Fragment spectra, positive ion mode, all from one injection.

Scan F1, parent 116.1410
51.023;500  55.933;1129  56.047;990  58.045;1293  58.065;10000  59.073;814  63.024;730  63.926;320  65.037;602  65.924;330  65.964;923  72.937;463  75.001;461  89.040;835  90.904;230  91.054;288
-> Unassigned. RT = 0.5 min

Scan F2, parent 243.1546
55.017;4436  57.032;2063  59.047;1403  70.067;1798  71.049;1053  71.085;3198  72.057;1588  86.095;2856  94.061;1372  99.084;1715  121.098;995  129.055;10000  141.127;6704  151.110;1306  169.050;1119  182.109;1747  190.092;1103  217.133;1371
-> By mass alone: 86.095 C5H12N+, 71.085 C5H11+, 70.067 C4H8N+. RT = 1.6 min

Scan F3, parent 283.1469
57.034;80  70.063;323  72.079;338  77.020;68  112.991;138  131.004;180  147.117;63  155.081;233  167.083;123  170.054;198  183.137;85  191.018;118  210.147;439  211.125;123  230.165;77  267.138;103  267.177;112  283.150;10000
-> By mass alone: 170.054 C6H8N3O3+, 147.117 C11H15+, 72.079 C4H10N+, 70.063 C4H8N+, 57.034 C3H5O+. Ranked ion formulas (unconfirmed): C14H23N2O2S+, score 0.25. RT = 1.5 min

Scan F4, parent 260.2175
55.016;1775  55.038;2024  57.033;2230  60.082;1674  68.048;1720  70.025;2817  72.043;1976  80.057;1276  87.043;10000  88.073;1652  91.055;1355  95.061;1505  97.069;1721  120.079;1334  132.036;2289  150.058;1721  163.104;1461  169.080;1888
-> By mass alone: 60.082 C3H10N+, 57.033 C3H5O+, 55.016 C3H3O+. RT = 1.6 min

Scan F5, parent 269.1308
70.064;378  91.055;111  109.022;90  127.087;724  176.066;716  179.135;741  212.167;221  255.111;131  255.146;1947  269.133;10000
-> By mass alone: 91.055 C7H7+, 70.064 C4H8N+. RT = 1.5 min

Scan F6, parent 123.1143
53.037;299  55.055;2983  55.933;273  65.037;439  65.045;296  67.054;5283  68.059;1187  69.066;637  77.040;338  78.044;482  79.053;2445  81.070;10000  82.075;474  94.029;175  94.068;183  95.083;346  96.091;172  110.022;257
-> No annotation. RT = 1.5 min

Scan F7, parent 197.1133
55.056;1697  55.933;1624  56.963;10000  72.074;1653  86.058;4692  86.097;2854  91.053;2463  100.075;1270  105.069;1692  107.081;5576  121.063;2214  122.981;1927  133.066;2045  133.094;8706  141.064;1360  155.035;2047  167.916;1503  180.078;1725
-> By mass alone: 55.056 C4H7+. RT = 1.4 min

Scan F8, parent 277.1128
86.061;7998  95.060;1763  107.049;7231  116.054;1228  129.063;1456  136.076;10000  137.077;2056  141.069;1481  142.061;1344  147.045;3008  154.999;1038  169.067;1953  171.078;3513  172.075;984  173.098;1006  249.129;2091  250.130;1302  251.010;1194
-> By mass alone: 95.060 C5H7N2+, 86.061 C4H8NO+. RT = 0.8 min

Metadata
Species: Antarctic bacteria
Mass spectrometer: Agilent QTOF
Project: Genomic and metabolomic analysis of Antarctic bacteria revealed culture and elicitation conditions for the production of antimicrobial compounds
